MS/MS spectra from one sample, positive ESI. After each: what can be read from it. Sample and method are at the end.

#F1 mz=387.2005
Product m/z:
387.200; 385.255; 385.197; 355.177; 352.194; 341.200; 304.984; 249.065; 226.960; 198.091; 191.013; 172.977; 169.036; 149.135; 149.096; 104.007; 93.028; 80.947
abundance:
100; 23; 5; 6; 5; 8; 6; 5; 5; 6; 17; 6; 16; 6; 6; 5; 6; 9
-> Neutral losses: CH4O to 355.177. Low-mass fragments fit 149.135 C11H17+. No formula scored well. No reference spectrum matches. Observed at 565 s.

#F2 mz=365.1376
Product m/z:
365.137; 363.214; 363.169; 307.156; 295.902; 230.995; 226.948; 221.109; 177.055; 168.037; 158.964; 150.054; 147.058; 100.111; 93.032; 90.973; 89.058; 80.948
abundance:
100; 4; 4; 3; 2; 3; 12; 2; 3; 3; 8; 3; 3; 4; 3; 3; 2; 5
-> Ion formula probably C20H22NaO5+. A better scan would help confirm this. Observed at 571 s.

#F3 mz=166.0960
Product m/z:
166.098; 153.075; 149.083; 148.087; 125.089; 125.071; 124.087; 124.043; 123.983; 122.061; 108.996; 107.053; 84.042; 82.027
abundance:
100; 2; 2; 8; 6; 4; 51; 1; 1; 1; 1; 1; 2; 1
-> Ion formula probably C10H13O2+. What was isolated is the M+1 isotope of that ion. Estimated probability 0.71. Observed at 571 s.

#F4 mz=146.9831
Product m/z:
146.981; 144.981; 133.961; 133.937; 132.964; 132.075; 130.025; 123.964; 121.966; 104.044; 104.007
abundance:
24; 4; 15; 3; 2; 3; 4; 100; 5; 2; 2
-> Reads as inorganic or metal-containing ion. Estimated probability 0.80. Observed at 572 s.

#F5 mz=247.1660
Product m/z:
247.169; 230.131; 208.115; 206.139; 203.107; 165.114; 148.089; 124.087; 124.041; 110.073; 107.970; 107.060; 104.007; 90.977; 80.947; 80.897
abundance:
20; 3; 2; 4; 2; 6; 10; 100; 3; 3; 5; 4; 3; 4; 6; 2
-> Ion formula probably C12H19N6+. Estimated probability 0.85. Observed at 572 s.
Annotated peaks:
  247.169 precursor
  165.114 C8H13N4+
  148.089 C8H10N3+
  124.087 C6H10N3+
  107.060 C6H7N2+

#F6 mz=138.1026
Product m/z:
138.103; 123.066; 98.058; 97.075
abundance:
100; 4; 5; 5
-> Ion formula probably C7H12N3+. Observed at 573 s.

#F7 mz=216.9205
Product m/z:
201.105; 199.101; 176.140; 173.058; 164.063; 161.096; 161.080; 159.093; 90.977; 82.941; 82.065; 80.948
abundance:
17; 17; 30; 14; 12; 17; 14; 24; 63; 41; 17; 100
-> Ion formula probably C5H4Cl3O3+. A better scan would help confirm this. Observed at 574 s.

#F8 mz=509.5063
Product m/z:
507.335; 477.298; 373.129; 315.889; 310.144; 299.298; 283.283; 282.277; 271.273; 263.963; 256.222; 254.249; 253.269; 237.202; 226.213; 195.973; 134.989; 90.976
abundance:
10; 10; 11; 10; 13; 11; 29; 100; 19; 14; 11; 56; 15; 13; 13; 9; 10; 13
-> Likely formula C32H64N2O2 ([M+H]+, ion C32H65N2O2+). Class: Fatty Acyls. A better scan would help confirm this. Estimated probability 0.88. Observed at 575 s.
Annotated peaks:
  299.298 C19H39O2+
  282.277 C18H36NO+
  271.273 C16H35N2O+
  254.249 C16H32NO+
Ranked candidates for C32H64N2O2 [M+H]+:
  N-[2-(tetradecanoylamino)ethyl]hexadecanamide, CCCCCCCCCCCCCCCC(=O)NCCNC(=O)CCCCCCCCCCCCC 45%
  something else 55%

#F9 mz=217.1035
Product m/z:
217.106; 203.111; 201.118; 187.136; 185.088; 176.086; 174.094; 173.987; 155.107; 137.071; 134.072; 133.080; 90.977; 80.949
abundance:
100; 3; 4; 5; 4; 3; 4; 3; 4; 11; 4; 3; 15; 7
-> Reads as inorganic or metal-containing ion. A better scan would help confirm this. Estimated probability 0.71. Observed at 575 s.

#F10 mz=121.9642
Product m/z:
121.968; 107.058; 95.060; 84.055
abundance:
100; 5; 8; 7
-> Reads as inorganic or metal-containing ion. A better scan would help confirm this. Estimated probability 0.71. Observed at 580 s.

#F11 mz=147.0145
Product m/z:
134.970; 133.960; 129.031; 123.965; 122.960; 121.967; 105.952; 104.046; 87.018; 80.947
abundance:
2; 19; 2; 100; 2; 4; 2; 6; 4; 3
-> Reads as inorganic or metal-containing ion. A better scan would help confirm this. Estimated probability 0.65. Observed at 584 s.

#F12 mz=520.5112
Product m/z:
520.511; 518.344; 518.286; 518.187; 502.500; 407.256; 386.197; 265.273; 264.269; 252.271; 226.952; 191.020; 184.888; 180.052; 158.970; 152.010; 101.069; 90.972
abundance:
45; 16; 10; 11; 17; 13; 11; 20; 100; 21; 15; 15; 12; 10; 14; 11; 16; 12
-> Composition C34H66NO2+; not identified further. Observed at 585 s.

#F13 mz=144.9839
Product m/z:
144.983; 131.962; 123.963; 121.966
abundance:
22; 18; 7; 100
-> Ion formula probably C5H2N2NaS+. A better scan would help confirm this. Some main peaks are unassigned, so the spectrum may be mixed. Observed at 587 s.

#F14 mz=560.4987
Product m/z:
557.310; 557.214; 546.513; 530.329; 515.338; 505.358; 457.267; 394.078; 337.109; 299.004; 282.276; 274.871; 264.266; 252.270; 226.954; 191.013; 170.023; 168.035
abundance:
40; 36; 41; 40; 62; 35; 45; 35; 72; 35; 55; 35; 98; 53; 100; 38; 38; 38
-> Composition C34H67NNaO3+; not identified further. This ion alone may not settle the call. Observed at 587 s.

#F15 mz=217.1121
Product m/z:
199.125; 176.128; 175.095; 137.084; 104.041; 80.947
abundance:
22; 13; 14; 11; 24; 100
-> Reads as inorganic or metal-containing ion. A better scan would help confirm this. Estimated probability 0.64. Observed at 588 s.

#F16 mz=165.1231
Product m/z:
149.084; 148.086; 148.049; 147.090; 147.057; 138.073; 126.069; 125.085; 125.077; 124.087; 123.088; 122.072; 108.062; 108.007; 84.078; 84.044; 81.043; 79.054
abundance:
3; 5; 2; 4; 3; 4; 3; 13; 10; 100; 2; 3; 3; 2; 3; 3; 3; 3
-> Ion formula probably C9H14N3+. What was isolated is the M+1 isotope of that ion. Estimated probability 0.53. Observed at 589 s.

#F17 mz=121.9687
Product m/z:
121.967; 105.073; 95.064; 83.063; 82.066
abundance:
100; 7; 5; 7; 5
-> Reads as inorganic or metal-containing ion. A better scan would help confirm this. Estimated probability 0.77. Observed at 595 s.

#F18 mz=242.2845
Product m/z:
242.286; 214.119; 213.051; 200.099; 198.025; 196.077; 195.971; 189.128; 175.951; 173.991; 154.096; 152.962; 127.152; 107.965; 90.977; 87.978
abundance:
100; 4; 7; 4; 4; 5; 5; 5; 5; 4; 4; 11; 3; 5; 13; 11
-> Ion formula probably C16H36N+. A better scan would help confirm this. Observed at 595 s.

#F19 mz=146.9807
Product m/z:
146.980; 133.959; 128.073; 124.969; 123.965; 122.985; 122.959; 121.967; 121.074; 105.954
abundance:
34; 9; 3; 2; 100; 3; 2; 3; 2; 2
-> Reads as inorganic or metal-containing ion. Estimated probability 0.80. Observed at 596 s.

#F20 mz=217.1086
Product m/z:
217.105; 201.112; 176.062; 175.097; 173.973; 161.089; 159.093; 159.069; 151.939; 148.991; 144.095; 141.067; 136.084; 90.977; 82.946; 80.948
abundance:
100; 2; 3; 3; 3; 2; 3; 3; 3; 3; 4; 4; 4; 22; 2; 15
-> Reads as inorganic or metal-containing ion. Estimated probability 0.80. Observed at 597 s.

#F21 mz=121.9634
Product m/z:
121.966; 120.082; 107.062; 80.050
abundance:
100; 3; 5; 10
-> Reads as inorganic or metal-containing ion. A better scan would help confirm this. Estimated probability 0.72. Observed at 605 s.

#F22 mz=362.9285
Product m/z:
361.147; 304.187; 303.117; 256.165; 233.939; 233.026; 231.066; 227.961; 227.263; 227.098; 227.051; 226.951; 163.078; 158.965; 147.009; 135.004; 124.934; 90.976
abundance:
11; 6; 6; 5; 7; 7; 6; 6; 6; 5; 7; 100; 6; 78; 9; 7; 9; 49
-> Reads as inorganic or metal-containing ion. Estimated probability 0.80. Observed at 606 s.

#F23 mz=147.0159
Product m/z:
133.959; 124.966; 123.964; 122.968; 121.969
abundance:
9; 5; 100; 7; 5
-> Reads as inorganic or metal-containing ion. A better scan would help confirm this. Estimated probability 0.57. Observed at 615 s.

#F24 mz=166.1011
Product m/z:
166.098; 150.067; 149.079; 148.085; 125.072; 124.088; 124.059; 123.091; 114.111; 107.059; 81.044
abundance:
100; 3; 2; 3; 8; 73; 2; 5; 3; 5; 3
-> Ion formula probably C8H12N3O+. Estimated probability 0.59. Observed at 619 s.
Annotated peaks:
  166.098 precursor
  125.072 C6H9N2O+
  124.088 C6H10N3+
  123.091 C7H11N2+
  107.059 C6H7N2+
Ranked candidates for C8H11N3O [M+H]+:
  CC(=O)Nc1ccc(C)c(N)n1 (in silico) 4%
  CC(=O)Nc1nc(N)ccc1C (in silico) 3%
  CC(=O)Nc1cc(C)cc(N)n1 (in silico) 3%
  something else 90%

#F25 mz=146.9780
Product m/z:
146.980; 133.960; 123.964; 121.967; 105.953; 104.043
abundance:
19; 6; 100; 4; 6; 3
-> Reads as inorganic or metal-containing ion. Estimated probability 0.80. Observed at 622 s.

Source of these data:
Organism or sample type: Homo sapiens
Acquired on: impact
Sample metadata: time: day 18; material: feces; method: C18 reverse phase, ESI positive, Maxis Impact HD; clinical group: healthy; extract: ethanol-water (9:1)
Data set: Malawi Legume Study
Repository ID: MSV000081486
